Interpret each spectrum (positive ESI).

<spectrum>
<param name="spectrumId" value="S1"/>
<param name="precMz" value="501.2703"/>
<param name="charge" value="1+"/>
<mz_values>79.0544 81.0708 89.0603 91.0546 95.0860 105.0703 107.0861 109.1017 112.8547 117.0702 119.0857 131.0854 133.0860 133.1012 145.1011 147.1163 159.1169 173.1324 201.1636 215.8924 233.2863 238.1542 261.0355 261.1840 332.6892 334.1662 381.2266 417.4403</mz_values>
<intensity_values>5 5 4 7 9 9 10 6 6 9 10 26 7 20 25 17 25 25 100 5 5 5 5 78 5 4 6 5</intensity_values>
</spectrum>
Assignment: Small ions: 173.1324 C13H17+, 159.1169 C12H15+, 147.1163 C11H15+, 145.1011 C11H13+, 133.1012 C10H13+, 133.0860 C6H13O3+, 131.0854 C10H11+, 119.0857 C9H11+, 117.0702 C9H9+, 109.1017 C8H13+, 107.0861 C8H11+, 105.0703 C8H9+, 95.0860 C7H11+, 91.0546 C7H7+. tR 371 s.

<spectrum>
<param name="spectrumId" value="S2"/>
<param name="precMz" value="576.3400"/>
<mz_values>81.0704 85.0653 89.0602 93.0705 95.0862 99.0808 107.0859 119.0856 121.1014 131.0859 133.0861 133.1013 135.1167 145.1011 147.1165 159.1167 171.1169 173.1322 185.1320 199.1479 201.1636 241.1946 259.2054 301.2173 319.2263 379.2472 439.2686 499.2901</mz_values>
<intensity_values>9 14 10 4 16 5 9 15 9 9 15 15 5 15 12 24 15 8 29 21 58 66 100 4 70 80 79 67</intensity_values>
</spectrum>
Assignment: Small ions: 173.1322 C13H17+, 171.1169 C13H15+, 159.1167 C12H15+, 147.1165 C11H15+, 145.1011 C11H13+, 133.1013 C10H13+, 133.0861 C6H13O3+, 131.0859 C10H11+, 121.1014 C9H13+, 119.0856 C9H11+, 107.0859 C8H11+, 95.0862 C7H11+, 89.0602 C4H9O2+, 85.0653 C5H9O+, 81.0704 C6H9+. tR 372 s.

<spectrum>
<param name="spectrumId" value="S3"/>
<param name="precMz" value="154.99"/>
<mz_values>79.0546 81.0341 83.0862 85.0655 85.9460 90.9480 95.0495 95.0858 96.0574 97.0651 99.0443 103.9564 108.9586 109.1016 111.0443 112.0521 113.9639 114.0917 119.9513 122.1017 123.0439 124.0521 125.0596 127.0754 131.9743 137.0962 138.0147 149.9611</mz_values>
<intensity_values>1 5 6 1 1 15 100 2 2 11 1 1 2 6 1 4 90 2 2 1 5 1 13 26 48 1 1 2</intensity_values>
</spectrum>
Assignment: Likely iron adduct ion: FeC4H7N2O+. tR 372 s.

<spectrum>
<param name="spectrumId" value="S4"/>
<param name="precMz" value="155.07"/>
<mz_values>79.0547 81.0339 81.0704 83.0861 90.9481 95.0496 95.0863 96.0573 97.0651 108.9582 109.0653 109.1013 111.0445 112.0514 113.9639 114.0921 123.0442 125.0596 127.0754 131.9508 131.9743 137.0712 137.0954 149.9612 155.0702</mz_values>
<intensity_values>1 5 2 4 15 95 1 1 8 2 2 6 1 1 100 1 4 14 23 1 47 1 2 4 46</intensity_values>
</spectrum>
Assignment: Small ions: 127.0754 C7H11O2+, 125.0596 C7H9O2+, 97.0651 C6H9O+, 95.0496 C6H7O+, 81.0339 C5H5O+. tR 373 s.

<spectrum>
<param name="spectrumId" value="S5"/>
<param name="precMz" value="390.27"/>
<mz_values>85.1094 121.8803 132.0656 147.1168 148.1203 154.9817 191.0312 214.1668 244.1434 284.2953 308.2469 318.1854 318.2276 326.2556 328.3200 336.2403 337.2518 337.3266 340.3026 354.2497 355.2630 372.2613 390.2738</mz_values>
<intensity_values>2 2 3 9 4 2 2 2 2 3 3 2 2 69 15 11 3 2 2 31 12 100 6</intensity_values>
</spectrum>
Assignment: Small ions: 147.1168 C11H15+. tR 373 s.

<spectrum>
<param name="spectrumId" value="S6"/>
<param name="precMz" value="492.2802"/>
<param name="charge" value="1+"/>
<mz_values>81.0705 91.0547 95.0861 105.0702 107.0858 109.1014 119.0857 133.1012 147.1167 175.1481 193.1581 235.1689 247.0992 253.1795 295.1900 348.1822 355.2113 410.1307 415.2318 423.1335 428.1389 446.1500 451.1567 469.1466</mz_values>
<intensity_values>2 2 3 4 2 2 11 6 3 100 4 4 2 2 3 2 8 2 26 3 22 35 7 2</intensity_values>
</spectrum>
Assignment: Small ions: 133.1012 C10H13+, 119.0857 C9H11+. tR 373 s.

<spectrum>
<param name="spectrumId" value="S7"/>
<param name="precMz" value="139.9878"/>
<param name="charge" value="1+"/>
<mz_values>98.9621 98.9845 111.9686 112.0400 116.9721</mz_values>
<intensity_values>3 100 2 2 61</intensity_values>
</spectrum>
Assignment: Reads as inorganic or metal-containing ion. tR 374 s.

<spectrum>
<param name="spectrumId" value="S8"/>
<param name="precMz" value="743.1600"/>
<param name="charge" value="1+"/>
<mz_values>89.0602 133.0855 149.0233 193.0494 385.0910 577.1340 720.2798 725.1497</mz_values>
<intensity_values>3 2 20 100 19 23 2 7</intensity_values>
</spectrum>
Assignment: Unknown. tR 375 s.

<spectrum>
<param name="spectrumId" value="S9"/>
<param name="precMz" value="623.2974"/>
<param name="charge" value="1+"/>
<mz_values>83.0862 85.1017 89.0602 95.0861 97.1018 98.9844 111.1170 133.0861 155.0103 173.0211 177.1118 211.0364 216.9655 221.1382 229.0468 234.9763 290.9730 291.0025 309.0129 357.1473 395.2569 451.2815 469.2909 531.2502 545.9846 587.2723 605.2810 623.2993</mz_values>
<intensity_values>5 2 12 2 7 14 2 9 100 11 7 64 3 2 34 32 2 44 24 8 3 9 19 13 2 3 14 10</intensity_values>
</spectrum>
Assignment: Small ions: 133.0861 C6H13O3+, 97.1018 C7H13+, 89.0602 C4H9O2+, 83.0862 C6H11+. tR 375 s.

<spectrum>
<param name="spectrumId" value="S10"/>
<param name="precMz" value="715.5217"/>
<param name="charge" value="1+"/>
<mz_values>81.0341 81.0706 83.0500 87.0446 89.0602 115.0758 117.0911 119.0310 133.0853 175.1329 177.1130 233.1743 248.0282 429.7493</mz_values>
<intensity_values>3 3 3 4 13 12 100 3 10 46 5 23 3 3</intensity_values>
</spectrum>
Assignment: Small ions: 117.0911 C6H13O2+, 115.0758 C6H11O2+, 89.0602 C4H9O2+. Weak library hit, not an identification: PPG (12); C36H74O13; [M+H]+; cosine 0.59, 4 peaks. tR 375 s.

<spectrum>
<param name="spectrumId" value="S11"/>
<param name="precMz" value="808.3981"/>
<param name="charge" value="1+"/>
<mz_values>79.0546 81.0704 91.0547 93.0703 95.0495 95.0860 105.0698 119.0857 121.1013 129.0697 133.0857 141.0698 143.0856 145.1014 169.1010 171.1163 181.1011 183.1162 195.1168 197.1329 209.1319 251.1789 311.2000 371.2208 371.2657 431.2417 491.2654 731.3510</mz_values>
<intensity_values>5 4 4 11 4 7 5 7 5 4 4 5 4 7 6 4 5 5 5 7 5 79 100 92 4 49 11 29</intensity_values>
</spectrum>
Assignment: Small ions: 169.1010 C13H13+, 145.1014 C11H13+, 141.0698 C11H9+, 119.0857 C9H11+, 95.0860 C7H11+, 93.0703 C7H9+. tR 375 s.

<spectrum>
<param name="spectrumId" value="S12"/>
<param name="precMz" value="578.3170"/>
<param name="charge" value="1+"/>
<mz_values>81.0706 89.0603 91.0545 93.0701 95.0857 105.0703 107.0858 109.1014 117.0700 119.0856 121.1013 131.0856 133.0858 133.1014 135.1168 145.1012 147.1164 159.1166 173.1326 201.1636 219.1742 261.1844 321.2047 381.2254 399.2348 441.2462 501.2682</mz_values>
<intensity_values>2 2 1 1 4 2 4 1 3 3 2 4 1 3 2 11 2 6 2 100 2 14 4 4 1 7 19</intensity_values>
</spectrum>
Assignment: Small ions: 159.1166 C12H15+, 145.1012 C11H13+. tR 376 s.

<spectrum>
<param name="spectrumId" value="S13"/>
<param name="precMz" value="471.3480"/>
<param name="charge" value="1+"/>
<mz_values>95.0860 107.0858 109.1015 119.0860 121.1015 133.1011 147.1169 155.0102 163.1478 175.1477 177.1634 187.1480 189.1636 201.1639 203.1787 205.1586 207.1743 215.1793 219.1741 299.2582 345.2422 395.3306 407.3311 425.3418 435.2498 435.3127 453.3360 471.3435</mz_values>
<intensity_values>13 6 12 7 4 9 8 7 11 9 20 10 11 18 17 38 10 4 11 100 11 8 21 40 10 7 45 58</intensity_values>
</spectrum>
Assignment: Small ions: 163.1478 C12H19+, 147.1169 C11H15+, 133.1011 C10H13+, 119.0860 C9H11+, 109.1015 C8H13+, 107.0858 C8H11+, 95.0860 C7H11+. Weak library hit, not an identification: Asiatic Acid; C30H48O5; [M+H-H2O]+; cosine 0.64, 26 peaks. tR 376 s.

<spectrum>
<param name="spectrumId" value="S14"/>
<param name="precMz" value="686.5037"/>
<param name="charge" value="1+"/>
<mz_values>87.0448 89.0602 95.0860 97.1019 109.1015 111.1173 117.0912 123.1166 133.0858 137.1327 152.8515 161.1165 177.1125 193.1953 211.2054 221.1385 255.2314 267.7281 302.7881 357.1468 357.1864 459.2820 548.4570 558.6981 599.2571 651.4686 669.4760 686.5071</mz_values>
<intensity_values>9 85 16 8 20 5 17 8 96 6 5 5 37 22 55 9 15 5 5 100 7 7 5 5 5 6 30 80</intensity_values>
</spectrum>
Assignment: Small ions: 137.1327 C10H17+, 133.0858 C6H13O3+, 123.1166 C9H15+, 117.0912 C6H13O2+, 109.1015 C8H13+, 97.1019 C7H13+, 95.0860 C7H11+, 89.0602 C4H9O2+, 87.0448 C4H7O2+. tR 376 s.

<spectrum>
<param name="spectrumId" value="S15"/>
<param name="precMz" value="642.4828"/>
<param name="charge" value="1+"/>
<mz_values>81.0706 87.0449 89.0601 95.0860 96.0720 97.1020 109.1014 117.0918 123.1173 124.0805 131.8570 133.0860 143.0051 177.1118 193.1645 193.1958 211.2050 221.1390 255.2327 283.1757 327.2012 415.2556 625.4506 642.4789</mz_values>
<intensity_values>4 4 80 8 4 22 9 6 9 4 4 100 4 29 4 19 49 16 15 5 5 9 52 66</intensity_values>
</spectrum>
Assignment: Small ions: 133.0860 C6H13O3+, 123.1173 C9H15+, 109.1014 C8H13+, 95.0860 C7H11+, 89.0601 C4H9O2+. tR 377 s.

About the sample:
Source: Homo sapiens
Mass spectrometer: Q Exactive
Run details: material: feces; method: Q Exactive
Project: AMG SeedGrant
Repository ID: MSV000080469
